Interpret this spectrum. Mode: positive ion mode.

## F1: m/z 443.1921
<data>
<Peak moz="278.113" i="259" label="C13H16N3O4+"/>
<Peak moz="277.000" i="41"/>
<Peak moz="261.087" i="1000" label="C13H13N2O4+"/>
<Peak moz="219.077" i="118" label="C11H11N2O3+"/>
<Peak moz="191.082" i="176" label="C10H11N2O2+"/>
<Peak moz="166.086" i="567" label="C9H12NO2+"/>
<Peak moz="163.087" i="65" label="C9H11N2O+"/>
<Peak moz="146.060" i="73" label="C9H8NO+"/>
<Peak moz="120.081" i="740" label="C8H10N+"/>
<Peak moz="107.049" i="56" label="C7H7O+"/>
</data>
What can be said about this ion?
Likely formula C22H26N4O6 ([M+H]+, ion C22H27N4O6+). Estimated probability 0.72. tR 0.6 min.
Structure candidates for C22H26N4O6 [M+H]+, most likely first: Asn-Tyr-Phe, NC(=O)CC(N)C(=O)NC(Cc1ccc(O)cc1)C(=O)NC(Cc1ccccc1)C(=O)O, p=11% | NC(=O)CC(N)C(=O)NC(C(=O)NC(Cc1ccccc1)C(=O)O)C(O)c1ccccc1 (in silico), p=4% | NC(=O)NC(Cc1ccccc1)C(=O)NC(CO)C(=O)NC(Cc1ccccc1)C(=O)O (in silico), p=3% | not listed, p=82%

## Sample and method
Organism or sample type: Amycolatopsis
MS platform: Q-Exactive
Preparation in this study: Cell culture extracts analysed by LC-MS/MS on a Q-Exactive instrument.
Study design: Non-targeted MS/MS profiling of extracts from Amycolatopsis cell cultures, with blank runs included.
Method: Q-Exactive LC-MS/MS
Material: cell culture extract
Dataset: Amycolatopsis Extracts
Tags: Amycolatopsis, LC-MS/MS, extracts
